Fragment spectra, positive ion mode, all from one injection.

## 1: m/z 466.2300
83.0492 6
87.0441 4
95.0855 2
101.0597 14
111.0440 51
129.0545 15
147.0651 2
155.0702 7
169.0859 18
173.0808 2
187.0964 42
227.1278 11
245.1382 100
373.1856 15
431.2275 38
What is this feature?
Ion formula probably C20H36NO11+. Estimated probability 0.68. RT = 7.2 min.
Peak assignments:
373.1856 C18H29O8+ (C2H7NO3 lost)
245.1382 C12H21O5+
227.1278 C12H19O4+
187.0964 C9H15O4+
169.0859 C9H13O3+
155.0702 C8H11O3+
129.0545 C6H9O3+
111.0440 C6H7O2+
101.0597 C5H9O2+
83.0492 C5H7O+
Structure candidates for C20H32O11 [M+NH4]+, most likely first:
CC(O)CC(=O)OC(C)CC(=O)OC(C)CC(=O)OC(C)CC(=O)OC(C)CC(=O)O 0.36
none of these 0.64

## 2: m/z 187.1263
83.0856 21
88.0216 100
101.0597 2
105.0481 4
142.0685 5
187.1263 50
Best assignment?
[M+H]+ of C9H18N2S, probably 3-cyclohexyl-1,1-dimethylthiourea, CN(C)C(=S)NC1CCCCC1. Estimated probability 0.76. RT = 7.2 min.
Peak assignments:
187.1263 C9H19N2S+ precursor
142.0685 C7H12NS+ (C2H7N lost)
105.0481 C3H9N2S+ (C6H10 lost)
88.0216 C3H6NS+ (C6H13N lost)
83.0856 C6H11+
Structure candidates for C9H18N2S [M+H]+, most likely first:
3-cyclohexyl-1,1-dimethylthiourea, CN(C)C(=S)NC1CCCCC1 0.76
none of these 0.24

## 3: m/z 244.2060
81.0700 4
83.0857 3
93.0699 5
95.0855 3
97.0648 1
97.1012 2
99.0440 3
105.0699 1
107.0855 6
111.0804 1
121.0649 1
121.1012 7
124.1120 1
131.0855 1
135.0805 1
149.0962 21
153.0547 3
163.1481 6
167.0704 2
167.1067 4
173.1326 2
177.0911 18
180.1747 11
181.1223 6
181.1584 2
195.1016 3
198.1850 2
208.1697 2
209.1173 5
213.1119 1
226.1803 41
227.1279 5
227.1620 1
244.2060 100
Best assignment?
Small ions: 163.1481 C12H19+, 121.1012 C9H13+, 107.0855 C8H11+, 95.0855 C7H11+, 93.0699 C7H9+, 83.0857 C6H11+, 81.0700 C6H9+. No confident formula. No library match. RT = 7.3 min

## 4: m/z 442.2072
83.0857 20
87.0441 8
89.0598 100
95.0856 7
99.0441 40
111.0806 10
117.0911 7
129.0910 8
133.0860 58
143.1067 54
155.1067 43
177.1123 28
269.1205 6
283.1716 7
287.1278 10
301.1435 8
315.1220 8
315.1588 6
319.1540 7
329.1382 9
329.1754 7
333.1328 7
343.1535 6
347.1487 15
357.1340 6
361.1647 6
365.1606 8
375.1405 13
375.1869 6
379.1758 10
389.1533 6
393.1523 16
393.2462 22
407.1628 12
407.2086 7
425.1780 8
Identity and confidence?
Ion C21H32NO9+, likely [M+NH4]+ of C21H28O9; structure open. A better scan would help confirm this. Estimated probability 0.92. RT = 7.3 min.
Peak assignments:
379.1758 C20H27O7+ (CH5NO2 lost)
365.1606 C19H25O7+ (C2H7NO2 lost)
361.1647 C20H25O6+ (CH7NO3 lost)
357.1340 C20H21O6+ (CH11NO3 lost)
347.1487 C19H23O6+ (C2H9NO3 lost)
343.1535 C20H23O5+ (CH9NO4 lost)
333.1328 C18H21O6+
329.1754 C20H25O4+
329.1382 C19H21O5+
319.1540 C18H23O5+
315.1588 C19H23O4+
315.1220 C18H19O5+
301.1435 C18H21O4+
177.1123 C8H17O4+
155.1067 C9H15O2+
143.1067 C8H15O2+
133.0860 C6H13O3+
129.0910 C7H13O2+
117.0911 C6H13O2+
111.0806 C7H11O+
99.0441 C5H7O2+
95.0856 C7H11+
89.0598 C4H9O2+
87.0441 C4H7O2+
83.0857 C6H11+

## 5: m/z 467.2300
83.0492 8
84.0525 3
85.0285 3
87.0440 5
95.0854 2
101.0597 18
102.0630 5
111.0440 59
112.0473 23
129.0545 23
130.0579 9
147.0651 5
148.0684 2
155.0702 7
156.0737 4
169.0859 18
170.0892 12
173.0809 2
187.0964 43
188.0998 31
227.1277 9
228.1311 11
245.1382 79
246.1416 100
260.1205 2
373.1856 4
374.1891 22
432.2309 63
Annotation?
Small ions: 155.0702 C8H11O3+, 147.0651 C6H11O4+, 129.0545 C6H9O3+, 111.0440 C6H7O2+, 101.0597 C5H9O2+, 87.0440 C4H7O2+, 83.0492 C5H7O+. No confident formula. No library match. RT = 7.2 min

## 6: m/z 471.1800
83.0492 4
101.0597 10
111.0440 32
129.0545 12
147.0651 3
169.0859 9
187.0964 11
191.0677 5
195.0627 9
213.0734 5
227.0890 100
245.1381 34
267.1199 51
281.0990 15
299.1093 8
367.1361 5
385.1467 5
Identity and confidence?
Small ions: 129.0545 C6H9O3+, 111.0440 C6H7O2+, 101.0597 C5H9O2+. Candidate ion formulas, none certain: C24H32NaO6S+, score 0.10. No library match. RT = 7.2 min

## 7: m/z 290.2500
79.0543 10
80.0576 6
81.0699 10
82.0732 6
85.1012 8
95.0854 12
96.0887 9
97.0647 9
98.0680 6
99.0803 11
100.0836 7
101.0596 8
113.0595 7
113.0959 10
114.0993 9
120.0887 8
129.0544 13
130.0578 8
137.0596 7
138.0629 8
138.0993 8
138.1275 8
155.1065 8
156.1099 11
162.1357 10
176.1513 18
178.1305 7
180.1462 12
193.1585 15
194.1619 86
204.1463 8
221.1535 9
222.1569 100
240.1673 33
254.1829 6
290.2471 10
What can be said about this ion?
Small ions: 85.1012 C6H13+, 81.0699 C6H9+, 79.0543 C6H7+. No confident formula. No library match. RT = 7.2 min

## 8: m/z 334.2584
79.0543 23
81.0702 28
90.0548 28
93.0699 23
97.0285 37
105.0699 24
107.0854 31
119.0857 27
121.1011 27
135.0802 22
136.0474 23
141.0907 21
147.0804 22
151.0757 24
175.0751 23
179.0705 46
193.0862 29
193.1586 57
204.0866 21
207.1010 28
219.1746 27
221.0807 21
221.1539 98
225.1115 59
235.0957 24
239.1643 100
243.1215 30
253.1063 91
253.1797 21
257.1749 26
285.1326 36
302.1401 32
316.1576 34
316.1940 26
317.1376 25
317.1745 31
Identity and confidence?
Ion formula C17H36NO5+; adduct and structure open. A better scan would help confirm this. Estimated probability 0.95. RT = 7.2 min.
Peak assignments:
257.1749 C14H25O4+ (C3H11NO lost)
253.1797 C15H25O3+ (C2H11NO2 lost)
239.1643 C14H23O3+ (C3H13NO2 lost)
221.1539 C14H21O2+
219.1746 C15H23O+
151.0757 C9H11O2+
147.0804 C10H11O+
141.0907 C8H13O2+
135.0802 C9H11O+
121.1011 C9H13+
119.0857 C9H11+
107.0854 C8H11+
105.0699 C8H9+
97.0285 C5H5O2+
93.0699 C7H9+
81.0702 C6H9+
79.0543 C6H7+

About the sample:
Source given for the study: environmental samples
MS platform: Q Exactive
Extract: solid-phase extraction (PPL)
Material: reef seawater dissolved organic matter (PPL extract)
Setting: coral reef, Moorea
Study: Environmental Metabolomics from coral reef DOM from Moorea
